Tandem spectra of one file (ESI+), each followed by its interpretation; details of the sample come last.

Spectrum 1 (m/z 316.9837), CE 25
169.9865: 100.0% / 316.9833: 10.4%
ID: Likely inorganic or metal-containing ion. Elutes at 0.9 min.

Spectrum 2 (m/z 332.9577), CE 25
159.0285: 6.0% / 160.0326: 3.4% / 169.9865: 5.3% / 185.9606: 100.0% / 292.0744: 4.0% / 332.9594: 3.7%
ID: Likely inorganic or metal-containing ion. Elutes at 1.0 min.

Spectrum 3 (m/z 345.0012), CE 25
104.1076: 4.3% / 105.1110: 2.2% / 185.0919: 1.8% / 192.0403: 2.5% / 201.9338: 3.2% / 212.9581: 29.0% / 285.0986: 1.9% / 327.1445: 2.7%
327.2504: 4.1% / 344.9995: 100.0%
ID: Mass differences fit C5H8O4 to 212.9581. Small ions: 104.1076 C5H14NO+. Candidate ion formulas, none certain: C6H11N4O9P2+ (score 0.14, explains 44%). Elutes at 1.1 min.

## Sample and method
Species: Mus musculus
Acquired on: Thermo Q Exactive Plus Orbitrap
Sample: material: liver; genotype: LBP overexpression knock-in (LBP KI/KI); time: 16 weeks; method: positive mode, reversed phase C18; treatment: normal diet; chromatography: Reversed phase; ACQUITY UPLC CSH C18 (100 x 2.1mm,1.7um)
Study: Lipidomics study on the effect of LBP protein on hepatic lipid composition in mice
